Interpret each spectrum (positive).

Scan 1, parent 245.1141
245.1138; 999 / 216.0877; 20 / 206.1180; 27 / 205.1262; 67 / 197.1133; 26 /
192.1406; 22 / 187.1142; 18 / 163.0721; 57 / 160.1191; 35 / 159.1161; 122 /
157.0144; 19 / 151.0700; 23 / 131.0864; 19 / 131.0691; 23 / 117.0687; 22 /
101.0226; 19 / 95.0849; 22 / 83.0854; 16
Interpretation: Small ions: 159.1161 C12H15+, 101.0226 C4H5O3+, 95.0849 C7H11+, 83.0854 C6H11+. RT 4.2 min.

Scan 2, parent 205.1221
205.1225; 595 [C13H17O2+ precursor] / 187.1117; 21 / 177.0907; 69 [C11H13O2+ (loss of C2H4)] / 164.0786; 99 / 163.0752; 999 [C10H11O2+ (loss of C3H6)] /
160.1199; 87 / 159.1170; 761 [C12H15+ (loss of CH2O2)] / 131.0835; 22 / 119.0855; 100 [C9H11+ (loss of C4H6O2)] / 118.0759; 27 /
117.0694; 186 [C9H9+ (loss of C4H8O2)] / 115.0536; 28 / 107.0487; 188 [C7H7O+ (loss of C6H10O)] / 105.0698; 43 [C8H9+] / 91.0539; 38
Interpretation: [M+H-H2O]+ of C13H18O3; best candidate, uncertain: 2-Hydroxyibuprofen, CC(C(=O)O)c1ccc(CC(C)(C)O)cc1. Class: Phenylpropanoic acids. RT 4.2 min.
Ranked candidates for C13H18O3 [M+H-H2O]+: 69% 2-Hydroxyibuprofen, CC(C(=O)O)c1ccc(CC(C)(C)O)cc1 | 3% 1-Hydroxyibuprofen, CC(C(=O)O)c1ccc(C(O)C(C)C)cc1 | 28% not listed

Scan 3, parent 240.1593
240.1602; 353 [C13H22NO3+ precursor] / 233.0983; 64 / 223.1520; 40 / 222.1509; 216 / 206.1257; 319 /
205.1223; 999 [C13H17O2+ (loss of H2O + NH3)] / 179.0676; 44 / 177.0913; 138 [C11H13O2+ (loss of C2H9NO)] / 164.0786; 57 / 163.0751; 617 [C10H11O2+ (loss of C3H11NO)] /
160.1187; 92 / 159.1161; 559 [C12H15+ (loss of CH7NO3)] / 131.0853; 48 [C10H11+] / 121.0636; 28 / 119.0851; 80 [C9H11+] /
117.0690; 101 [C9H9+] / 107.0487; 136 [C7H7O+] / 105.0690; 39
Interpretation: Likely 2-Hydroxyibuprofen, CC(C(=O)O)c1ccc(CC(C)(C)O)cc1 or a close isomer (C13H18O3, [M+NH4]+). Class: Phenylpropanoic acids. RT 4.2 min.
Ranked candidates for C13H18O3 [M+NH4]+: 50% 2-Hydroxyibuprofen, CC(C(=O)O)c1ccc(CC(C)(C)O)cc1 | 50% not listed

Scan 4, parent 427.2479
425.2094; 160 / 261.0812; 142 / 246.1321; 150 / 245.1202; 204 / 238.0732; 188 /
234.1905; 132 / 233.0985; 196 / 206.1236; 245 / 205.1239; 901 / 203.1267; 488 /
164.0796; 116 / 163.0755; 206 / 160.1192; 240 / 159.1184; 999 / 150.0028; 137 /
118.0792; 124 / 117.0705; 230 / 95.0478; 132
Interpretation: Best ion formula, uncertain: C26H35O5+. RT 4.2 min.

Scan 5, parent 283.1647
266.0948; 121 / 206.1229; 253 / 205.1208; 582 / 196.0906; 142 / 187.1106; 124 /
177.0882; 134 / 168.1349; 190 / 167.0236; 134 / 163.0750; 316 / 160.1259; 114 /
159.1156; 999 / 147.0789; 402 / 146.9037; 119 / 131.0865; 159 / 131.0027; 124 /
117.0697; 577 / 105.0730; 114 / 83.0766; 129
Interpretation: Best ion formula, uncertain: C14H23N2O4+. RT 4.2 min.

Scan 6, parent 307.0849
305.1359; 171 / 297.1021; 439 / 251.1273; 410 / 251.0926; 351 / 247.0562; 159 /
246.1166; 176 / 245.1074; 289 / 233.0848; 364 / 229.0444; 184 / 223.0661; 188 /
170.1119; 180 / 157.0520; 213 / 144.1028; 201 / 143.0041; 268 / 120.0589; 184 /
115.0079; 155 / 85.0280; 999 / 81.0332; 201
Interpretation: Losses from the precursor: C2H2O3 to 233.0848. Small ions: 85.0280 C4H5O2+, 81.0332 C5H5O+. RT 4.3 min.

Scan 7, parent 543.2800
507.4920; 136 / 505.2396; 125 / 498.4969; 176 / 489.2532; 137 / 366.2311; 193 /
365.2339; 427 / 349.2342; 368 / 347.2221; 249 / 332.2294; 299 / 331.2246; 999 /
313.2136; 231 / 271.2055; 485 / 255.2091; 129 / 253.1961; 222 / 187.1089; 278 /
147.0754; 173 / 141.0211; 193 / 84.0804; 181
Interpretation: Small ions: 84.0804 C5H10N+. RT 4.3 min.

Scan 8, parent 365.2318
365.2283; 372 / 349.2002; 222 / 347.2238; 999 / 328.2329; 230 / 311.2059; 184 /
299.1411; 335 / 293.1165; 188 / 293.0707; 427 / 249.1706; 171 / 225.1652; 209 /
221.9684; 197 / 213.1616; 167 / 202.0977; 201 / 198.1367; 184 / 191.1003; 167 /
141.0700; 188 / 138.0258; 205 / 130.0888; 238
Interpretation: Best ion formula, uncertain: C21H33O5+. Some main peaks are unassigned, so the spectrum may be mixed. RT 4.3 min.

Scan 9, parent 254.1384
254.1381; 473 [C13H20NO4+ precursor] / 252.1855; 48 / 237.1122; 73 [C13H17O4+ (loss of NH3)] / 231.0838; 45 / 220.1042; 131 /
219.1003; 669 [C13H15O3+ (loss of H2O + NH3)] / 217.1313; 45 / 193.0530; 69 / 192.1098; 94 / 191.1065; 999 [C12H15O2+ (loss of CH5NO2)] /
175.0448; 65 / 174.0184; 47 / 173.0958; 133 [C12H13O+ (loss of CH7NO3)] / 163.0733; 439 / 156.0880; 46 /
146.1057; 121 / 145.1001; 473 [C11H13+] / 117.0710; 106
Interpretation: Best ion formula, uncertain: C13H20NO4+. A better scan would help confirm this. RT 4.3 min.

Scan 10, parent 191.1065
191.1061; 999 [C12H15O2+ precursor] / 164.0764; 55 / 163.1158; 20 / 163.0753; 476 [C10H11O2+ (loss of C2H4)] / 146.1044; 91 /
145.1009; 879 [C11H13+ (loss of CH2O2)] / 144.0837; 20 / 137.0345; 33 / 130.0694; 30 / 121.1046; 19 /
119.0856; 62 [C9H11+ (loss of C3H4O2)] / 118.0768; 66 / 117.0695; 460 [C9H9+ (loss of C3H6O2)] / 115.0541; 68 [C9H7+ (loss of C3H8O2)] / 107.0497; 130 [C7H7O+ (loss of C5H8O)] /
91.0557; 50
Interpretation: Likely formula C12H14O2 ([M+H]+, ion C12H15O2+). RT 4.3 min.

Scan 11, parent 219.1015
219.1023; 999 [C13H15O3+ precursor] / 192.1085; 37 / 191.1073; 178 / 174.1001; 70 / 173.0955; 572 [C12H13O+ (loss of CH2O2)] /
164.0782; 64 / 163.0748; 279 [C10H11O2+ (loss of C3H4O)] / 159.0781; 32 / 158.0731; 47 / 156.0892; 29 /
155.0851; 269 [C12H11+ (loss of CH2O2 + H2O)] / 146.1064; 44 / 146.0724; 42 / 145.1018; 268 / 145.0650; 23 [C10H9O+ (loss of C3H6O2)] /
117.0695; 50 [C9H9+] / 115.0525; 54 / 107.0469; 24
Interpretation: The ion is C13H15O3+. A better scan would help confirm this. RT 4.4 min.

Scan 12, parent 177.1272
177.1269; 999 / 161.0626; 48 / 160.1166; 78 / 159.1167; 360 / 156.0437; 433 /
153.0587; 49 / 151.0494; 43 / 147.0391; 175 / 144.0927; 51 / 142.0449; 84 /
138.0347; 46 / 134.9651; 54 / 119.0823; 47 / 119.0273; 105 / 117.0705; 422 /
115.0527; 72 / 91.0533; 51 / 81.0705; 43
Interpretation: Likely formula C12H16O ([M+H]+, ion C12H17O+). RT 4.4 min.

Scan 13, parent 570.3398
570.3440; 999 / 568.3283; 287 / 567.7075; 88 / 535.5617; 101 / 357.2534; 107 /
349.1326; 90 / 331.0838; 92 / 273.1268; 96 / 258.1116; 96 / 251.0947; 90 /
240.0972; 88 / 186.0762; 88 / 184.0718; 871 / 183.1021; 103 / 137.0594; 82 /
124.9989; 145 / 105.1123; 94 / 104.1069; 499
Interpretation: Small ions: 104.1069 C5H14NO+. RT 4.4 min.

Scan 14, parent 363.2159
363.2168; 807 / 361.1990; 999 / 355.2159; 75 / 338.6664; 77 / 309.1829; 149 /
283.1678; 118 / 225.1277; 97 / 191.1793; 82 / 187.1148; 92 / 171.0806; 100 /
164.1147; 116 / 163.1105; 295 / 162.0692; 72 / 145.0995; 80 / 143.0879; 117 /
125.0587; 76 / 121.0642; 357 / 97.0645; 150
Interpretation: Best ion formula, uncertain: C21H31O5+. RT 4.5 min.

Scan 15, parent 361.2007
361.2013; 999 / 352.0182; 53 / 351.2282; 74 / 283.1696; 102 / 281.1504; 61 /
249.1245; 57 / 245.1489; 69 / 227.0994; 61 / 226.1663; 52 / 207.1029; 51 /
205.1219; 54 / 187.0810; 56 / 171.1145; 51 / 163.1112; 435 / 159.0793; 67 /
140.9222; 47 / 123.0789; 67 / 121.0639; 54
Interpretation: The ion is C21H29O5+. RT 4.5 min.

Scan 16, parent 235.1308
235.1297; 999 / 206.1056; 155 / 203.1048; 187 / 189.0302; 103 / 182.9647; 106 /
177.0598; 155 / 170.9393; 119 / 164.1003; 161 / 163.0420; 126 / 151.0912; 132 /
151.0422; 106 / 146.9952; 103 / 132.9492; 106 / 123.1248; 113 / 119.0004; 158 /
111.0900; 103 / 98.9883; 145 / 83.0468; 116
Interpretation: Best ion formula, uncertain: C12H20NaO3+. Another ion of the same compound would help confirm this. Some main peaks are unassigned, so the spectrum may be mixed. RT 4.5 min.

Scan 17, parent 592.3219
592.3261; 622 [C28H51NO10P+ precursor] / 590.3069; 304 / 575.3522; 105 / 575.3075; 190 / 574.3088; 100 /
572.9650; 146 / 572.3040; 170 / 503.7616; 114 / 470.2648; 167 [C24H41NO6P+] / 345.1814; 300 [C17H30O5P+] /
337.2251; 107 [C19H31NO4+•] / 299.0165; 123 [C8H12O10P+] / 236.1291; 105 / 184.0735; 999 [C5H15NO4P+] / 182.0867; 149 /
154.0689; 102 / 104.1075; 376 [C5H14NO+] / 89.0603; 105 [C4H9O2+]
Interpretation: Likely formula C28H50NO10P ([M+H]+, ion C28H51NO10P+). A better scan would help confirm this. RT 4.5 min.
Ranked candidates for C28H50NO10P [M+H]+: 29% 2-(prostaglandin H2)-glycero-3-phosphocholine, CCCCCC(O)C=CC1C2CC(OO2)C1CC=CCCCC(=O)OC(CO)COP(=O)([O-])OCC[N+](C)(C)C | 29% 2-(prostaglandin E2)-glycero-3-phosphocholine, CCCCCC(O)C=CC1C(O)CC(=O)C1CC=CCCCC(=O)OC(CO)COP(=O)([O-])OCC[N+](C)(C)C | 42% not listed

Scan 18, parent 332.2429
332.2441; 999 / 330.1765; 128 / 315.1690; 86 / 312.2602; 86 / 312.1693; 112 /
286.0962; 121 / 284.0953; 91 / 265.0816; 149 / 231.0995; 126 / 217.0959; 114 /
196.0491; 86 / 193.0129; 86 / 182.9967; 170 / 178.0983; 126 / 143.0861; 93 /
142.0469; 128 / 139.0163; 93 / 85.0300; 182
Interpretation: The ion is C17H34NO5+. A better scan would help confirm this. RT 4.6 min.

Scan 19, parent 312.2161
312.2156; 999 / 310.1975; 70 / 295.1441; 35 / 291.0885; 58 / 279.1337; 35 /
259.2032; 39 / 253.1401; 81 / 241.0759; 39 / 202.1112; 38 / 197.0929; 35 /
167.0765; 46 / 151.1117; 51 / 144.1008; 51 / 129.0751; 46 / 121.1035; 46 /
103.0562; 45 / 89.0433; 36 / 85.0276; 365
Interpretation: Best ion formula, uncertain: C17H30NO4+. RT 4.6 min.

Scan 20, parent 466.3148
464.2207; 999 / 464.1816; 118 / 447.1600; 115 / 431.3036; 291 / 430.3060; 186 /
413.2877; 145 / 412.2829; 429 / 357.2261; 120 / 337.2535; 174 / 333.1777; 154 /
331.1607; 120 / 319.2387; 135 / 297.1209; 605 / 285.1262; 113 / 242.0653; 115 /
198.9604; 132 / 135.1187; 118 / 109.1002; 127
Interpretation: The ion is C26H44NO6+. A better scan would help confirm this. Some main peaks are unassigned, so the spectrum may be mixed. RT 4.6 min.

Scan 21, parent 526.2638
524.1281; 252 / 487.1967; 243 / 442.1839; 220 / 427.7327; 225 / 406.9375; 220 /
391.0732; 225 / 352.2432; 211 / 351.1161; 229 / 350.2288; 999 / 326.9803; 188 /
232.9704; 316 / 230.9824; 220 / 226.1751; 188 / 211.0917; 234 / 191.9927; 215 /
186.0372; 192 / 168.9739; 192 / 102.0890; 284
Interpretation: Best ion formula, uncertain: C26H40NO10+. RT 4.7 min.

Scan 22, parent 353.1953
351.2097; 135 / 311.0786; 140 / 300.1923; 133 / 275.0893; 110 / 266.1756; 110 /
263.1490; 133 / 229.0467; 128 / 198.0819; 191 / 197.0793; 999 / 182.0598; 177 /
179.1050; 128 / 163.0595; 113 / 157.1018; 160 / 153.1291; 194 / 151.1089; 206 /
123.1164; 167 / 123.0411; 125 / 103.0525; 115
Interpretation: Best ion formula, uncertain: C19H29O6+. A better scan would help confirm this. RT 4.7 min.

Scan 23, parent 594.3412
592.3309; 381 / 591.3057; 90 / 589.0809; 94 / 581.3033; 116 / 574.3205; 147 /
558.3154; 165 / 541.3156; 106 [C28H48NO7P+•] / 533.2335; 90 / 512.2107; 110 / 499.8351; 88 /
422.3177; 112 / 421.3075; 228 [C22H46O5P+] / 346.1850; 92 [C16H28NO7+] / 337.2016; 100 / 185.0813; 210 /
184.0751; 999 [C12H10NO+] / 181.0209; 85 / 104.1055; 108
Interpretation: Best ion formula, uncertain: C28H53NO10P+. A better scan would help confirm this. RT 4.7 min.

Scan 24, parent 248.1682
248.1657; 100 [C12H26NO2S+ precursor] / 233.1361; 63 / 232.1421; 87 / 231.1412; 999 [C12H23O2S+ (loss of NH3)] / 219.0764; 55 /
204.9834; 41 / 171.1410; 77 / 163.0667; 44 / 154.1305; 85 / 153.1279; 256 [C10H17O+ (loss of C2H9NOS)] /
143.0885; 65 [C8H15S+] / 135.1147; 136 / 129.0931; 39 / 116.0677; 40 / 115.9320; 53 /
111.1160; 48 [C8H15+] / 94.0674; 39 / 93.0701; 64 [C7H9+]
Interpretation: Best ion formula, uncertain: C12H26NO2S+. A better scan would help confirm this. RT 4.8 min.

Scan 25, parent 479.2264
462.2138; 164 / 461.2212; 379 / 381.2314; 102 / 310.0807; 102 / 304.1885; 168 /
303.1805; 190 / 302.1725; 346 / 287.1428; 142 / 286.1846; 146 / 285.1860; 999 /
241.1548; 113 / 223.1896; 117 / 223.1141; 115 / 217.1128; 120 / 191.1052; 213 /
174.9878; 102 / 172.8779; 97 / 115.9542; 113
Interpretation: Best ion formula, uncertain: C25H35O9+. A better scan would help confirm this. RT 4.8 min.

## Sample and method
Organism or sample type: Homo sapiens
Mass spectrometer: maXis 4G
Preparation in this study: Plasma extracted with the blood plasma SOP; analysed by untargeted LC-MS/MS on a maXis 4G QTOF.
Material: blood plasma
Clinical group: healthy
Dataset: Nobel twin study blood plasma
